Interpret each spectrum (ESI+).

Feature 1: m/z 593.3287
other peaks (<15%):
102.0706 160.0723 166.0866 [C9H12NO2+] 227.1556 237.1159 271.1398 [C11H19N4O4+] 283.1613 [C9H23N4O6+] 285.1581 [C17H21N2O2+] 299.1732 [C18H23N2O2+] 346.1850 [C14H26N4O6+•] 350.1421 365.1011 [C21H17O6+] 412.2468 [C25H34NO4+] 461.7168 591.2598
main peaks (>15%):
343.1643 [C19H23N2O4+] 344.1736 [C22H22N3O+] 345.1772 [C14H25N4O6+] 468.2469 [C26H34N3O5+] 469.2577 [C28H37O6+] 470.2654 593.3314 [C33H45N4O6+ (precursor)]
Annotation: Best ion formula, uncertain: C33H45N4O6+. This scan alone may not settle the call. (p = 0.80). RT = 219 s.
Chance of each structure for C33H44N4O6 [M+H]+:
  CCC1=C(C)C(=O)NC1CC1=NC(=Cc2[nH]c(CC3NC(=O)C(CC)C3C)c(C)c2CCC(=O)O)C(CCC(=O)O)=C1C (in silico) (0.09)
  CCC=C(C)C(Cc1[nH]c(C=C2N=C(CC3NC(=O)C(C)=C3CC)C(C)=C2CCC(=O)O)c(CCC(=O)O)c1C)NC=O (0.03)
  not listed (0.88)

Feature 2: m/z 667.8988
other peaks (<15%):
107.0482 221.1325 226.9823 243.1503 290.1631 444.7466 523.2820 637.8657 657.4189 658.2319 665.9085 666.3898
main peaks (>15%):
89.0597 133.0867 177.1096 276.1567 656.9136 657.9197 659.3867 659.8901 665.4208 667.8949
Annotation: Small ions: 133.0867 C6H13O3+, 89.0597 C4H9O2+. Often a marker: 133.0867 (polyethylene glycol unit), 89.0597 (polyethylene glycol unit); isomers are possible. RT = 219 s

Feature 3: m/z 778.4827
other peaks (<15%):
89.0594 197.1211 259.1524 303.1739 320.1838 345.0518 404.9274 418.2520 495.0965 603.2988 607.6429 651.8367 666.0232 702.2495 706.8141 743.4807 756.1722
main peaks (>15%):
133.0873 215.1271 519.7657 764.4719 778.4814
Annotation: The ion is C35H72NO17+. This scan alone may not settle the call. RT = 239 s

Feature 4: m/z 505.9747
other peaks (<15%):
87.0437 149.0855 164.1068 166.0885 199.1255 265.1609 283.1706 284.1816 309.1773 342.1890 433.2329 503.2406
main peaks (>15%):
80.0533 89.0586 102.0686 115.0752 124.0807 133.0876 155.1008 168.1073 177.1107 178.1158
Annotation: Small ions: 89.0586 C4H9O2+, 87.0437 C4H7O2+. Often a marker: 89.0586 (polyethylene glycol unit); isomers are possible. RT = 226 s

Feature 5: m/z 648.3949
other peaks (<15%):
135.0137 191.0885 243.1481 265.1650 [C12H25O6+] 572.9079 627.3983
main peaks (>15%):
80.0512 87.0471 89.0594 [C4H9O2+] 102.0679 133.0846 [C6H13O3+] 144.0796 [C10H10N+] 177.1116 [C8H17O4+] 199.1271 221.1401 [C13H19NO2+•] 320.0902 [C19H14NO4+] 342.1429 517.3747 637.3701 645.8815 646.3991 646.8881
Annotation: Best ion formula, uncertain: C32H58NO12+. (p = 0.61). RT = 218 s

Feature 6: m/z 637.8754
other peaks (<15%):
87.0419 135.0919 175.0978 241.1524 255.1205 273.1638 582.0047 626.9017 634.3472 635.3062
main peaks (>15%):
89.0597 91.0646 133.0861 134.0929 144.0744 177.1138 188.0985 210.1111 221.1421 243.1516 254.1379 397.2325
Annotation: Small ions: 133.0861 C6H13O3+, 89.0597 C4H9O2+. Often a marker: 133.0861 (polyethylene glycol unit), 89.0597 (polyethylene glycol unit); isomers are possible. RT = 217 s

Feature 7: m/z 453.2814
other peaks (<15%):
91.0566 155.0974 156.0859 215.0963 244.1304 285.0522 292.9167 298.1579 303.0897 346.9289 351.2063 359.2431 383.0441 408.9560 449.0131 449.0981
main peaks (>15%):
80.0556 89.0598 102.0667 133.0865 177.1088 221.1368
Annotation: Small ions: 133.0865 C6H13O3+, 89.0598 C4H9O2+. Often a marker: 133.0865 (polyethylene glycol unit), 89.0598 (polyethylene glycol unit); isomers are possible. RT = 220 s

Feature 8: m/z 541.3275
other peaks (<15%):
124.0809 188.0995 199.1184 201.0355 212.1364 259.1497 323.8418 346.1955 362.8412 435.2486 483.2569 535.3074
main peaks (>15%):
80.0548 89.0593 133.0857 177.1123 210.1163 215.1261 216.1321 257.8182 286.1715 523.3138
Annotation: Neutral losses: H2O to 523.3138. Small ions: 89.0593 C4H9O2+. Often a marker: 89.0593 (polyethylene glycol unit); isomers are possible. RT = 228 s

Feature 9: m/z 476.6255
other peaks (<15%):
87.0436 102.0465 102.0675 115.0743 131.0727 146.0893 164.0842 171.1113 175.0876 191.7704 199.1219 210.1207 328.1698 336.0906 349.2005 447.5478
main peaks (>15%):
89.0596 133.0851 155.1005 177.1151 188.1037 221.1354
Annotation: Small ions: 89.0596 C4H9O2+, 87.0436 C4H7O2+. Often a marker: 89.0596 (polyethylene glycol unit); isomers are possible. RT = 223 s

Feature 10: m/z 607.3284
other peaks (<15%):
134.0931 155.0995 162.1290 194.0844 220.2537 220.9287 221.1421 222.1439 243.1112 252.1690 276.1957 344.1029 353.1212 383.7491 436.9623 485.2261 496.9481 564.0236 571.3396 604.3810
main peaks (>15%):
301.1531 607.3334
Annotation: Best ion formula, uncertain: C29H51O13+. This scan alone may not settle the call. RT = 232 s

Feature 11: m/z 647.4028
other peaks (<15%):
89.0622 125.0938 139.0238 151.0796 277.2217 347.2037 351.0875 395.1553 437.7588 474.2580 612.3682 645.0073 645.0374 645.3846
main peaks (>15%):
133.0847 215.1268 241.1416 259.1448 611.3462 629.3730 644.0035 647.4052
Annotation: No confident match or formula. RT = 233 s

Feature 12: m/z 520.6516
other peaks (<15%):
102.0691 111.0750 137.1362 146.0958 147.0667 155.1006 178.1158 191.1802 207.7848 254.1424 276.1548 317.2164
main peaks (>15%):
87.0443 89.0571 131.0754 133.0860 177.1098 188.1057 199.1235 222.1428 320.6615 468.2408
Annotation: Small ions: 146.0958 C10H12N+, 133.0860 C6H13O3+, 87.0443 C4H7O2+. Often a marker: 133.0860 (polyethylene glycol unit); isomers are possible. RT = 227 s

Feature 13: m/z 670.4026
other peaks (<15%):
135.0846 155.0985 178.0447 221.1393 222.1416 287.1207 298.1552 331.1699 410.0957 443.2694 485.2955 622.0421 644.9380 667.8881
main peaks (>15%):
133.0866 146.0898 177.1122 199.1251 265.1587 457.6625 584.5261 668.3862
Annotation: Best ion formula, uncertain: C31H60NO14+. This scan alone may not settle the call. RT = 220 s

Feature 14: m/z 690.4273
other peaks (<15%):
133.0853 [C6H13O3+] 197.1216 216.1349 229.0974 260.1531 304.1855 349.1891 [C19H27NO5+•] 366.7332 379.1432 [C12H27O13+] 400.9967 510.3025 586.2253 601.9373 602.0191 654.1582 655.3836 656.4201 658.4961 673.3989 [C31H61O15+ loss of NH3]
main peaks (>15%):
89.0595 [C4H9O2+] 215.1267 [C11H19O4+] 690.4278 [C31H64NO15+ (precursor)]
Annotation: Likely formula C31H60O15 ([M+NH4]+, ion C31H64NO15+). This scan alone may not settle the call. (p = 0.83). RT = 236 s.
Chance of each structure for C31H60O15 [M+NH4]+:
  O=C(O)CCCCCCCC(=O)OCCOCCOCCOCCOCCOCCOCCOCCOCCOCCOCCO (in silico) (0.16)
  not listed (0.84)

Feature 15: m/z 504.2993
other peaks (<15%):
99.0803 [C6H11O+] 113.0585 [C6H9O2+] 139.0656 144.0803 [C10H10N+] 147.0719 165.0742 205.0688 240.7948 444.1428 502.7433
main peaks (>15%):
87.0429 [C4H7O2+] 89.0589 [C4H9O2+] 102.0669 131.0724 [C9H9N+•] 133.0883 [C9H11N+•] 164.1047 166.0863 [C9H12NO2+] 177.1113 [C8H17O4+] 188.1029 195.0900 199.1246 353.2222
Annotation: Best ion formula, uncertain: C21H46NO12+. This scan alone may not settle the call. (p = 0.89). RT = 225 s

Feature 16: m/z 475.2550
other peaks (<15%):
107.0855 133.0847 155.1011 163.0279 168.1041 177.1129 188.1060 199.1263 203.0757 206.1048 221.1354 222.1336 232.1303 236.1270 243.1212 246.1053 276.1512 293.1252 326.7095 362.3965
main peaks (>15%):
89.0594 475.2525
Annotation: Small ions: 107.0855 C8H11+, 89.0594 C4H9O2+. Often a marker: 89.0594 (polyethylene glycol unit); isomers are possible. RT = 222 s

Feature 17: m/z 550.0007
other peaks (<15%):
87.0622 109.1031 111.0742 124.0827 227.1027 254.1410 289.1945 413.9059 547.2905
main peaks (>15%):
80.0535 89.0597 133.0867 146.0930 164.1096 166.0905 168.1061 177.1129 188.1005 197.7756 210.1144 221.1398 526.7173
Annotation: Small ions: 133.0867 C6H13O3+, 89.0597 C4H9O2+. Often a marker: 133.0867 (polyethylene glycol unit), 89.0597 (polyethylene glycol unit); isomers are possible. RT = 230 s

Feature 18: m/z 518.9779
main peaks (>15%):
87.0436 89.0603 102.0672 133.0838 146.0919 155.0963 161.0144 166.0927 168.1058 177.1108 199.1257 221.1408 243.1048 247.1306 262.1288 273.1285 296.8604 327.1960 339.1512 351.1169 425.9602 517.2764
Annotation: Small ions: 89.0603 C4H9O2+, 87.0436 C4H7O2+. Often a marker: 89.0603 (polyethylene glycol unit); isomers are possible. RT = 227 s

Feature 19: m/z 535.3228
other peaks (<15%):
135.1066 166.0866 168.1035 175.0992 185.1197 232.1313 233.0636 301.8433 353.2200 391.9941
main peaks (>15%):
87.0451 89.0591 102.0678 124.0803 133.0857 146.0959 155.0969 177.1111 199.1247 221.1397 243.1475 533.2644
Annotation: Small ions: 146.0959 C10H12N+, 89.0591 C4H9O2+. Often a marker: 89.0591 (polyethylene glycol unit); isomers are possible. RT = 228 s

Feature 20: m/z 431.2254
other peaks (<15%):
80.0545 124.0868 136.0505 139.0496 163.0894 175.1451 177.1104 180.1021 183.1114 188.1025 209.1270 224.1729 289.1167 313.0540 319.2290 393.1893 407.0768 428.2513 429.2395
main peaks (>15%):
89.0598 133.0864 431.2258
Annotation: Best ion formula, uncertain: C19H36NaO9+. This ion alone may not settle the call. RT = 218 s

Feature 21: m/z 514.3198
other peaks (<15%):
157.1042 221.1361 303.1803 437.2321 504.3390 514.3262 [C23H48NO11+ (precursor)]
main peaks (>15%):
89.0591 [C4H9O2+] 115.9576 124.0797 133.0850 [C6H13O3+] 146.0942 166.0888 168.1017 [C9H14NO2+] 177.1134 [C11H15NO+•] 188.1013 199.1286 215.1273 [C11H19O4+] 216.1294 479.2902 497.3000 503.3126 511.6118
Annotation: Best ion formula, uncertain: C23H48NO11+. This scan alone may not settle the call. (p = 0.77). RT = 226 s

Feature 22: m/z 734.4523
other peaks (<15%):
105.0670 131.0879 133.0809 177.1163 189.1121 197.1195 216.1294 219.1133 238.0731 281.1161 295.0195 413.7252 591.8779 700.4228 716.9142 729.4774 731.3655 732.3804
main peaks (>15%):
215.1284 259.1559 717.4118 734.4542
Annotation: The ion is C33H68NO16+. This scan alone may not settle the call. RT = 238 s

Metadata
Organism: Homo sapiens
Mass spectrometer: maXis
Study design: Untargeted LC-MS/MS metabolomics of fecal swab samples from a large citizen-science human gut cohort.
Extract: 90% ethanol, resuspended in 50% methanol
Material: feces
Clinical group: healthy
Title: AmericanGut3K dataset
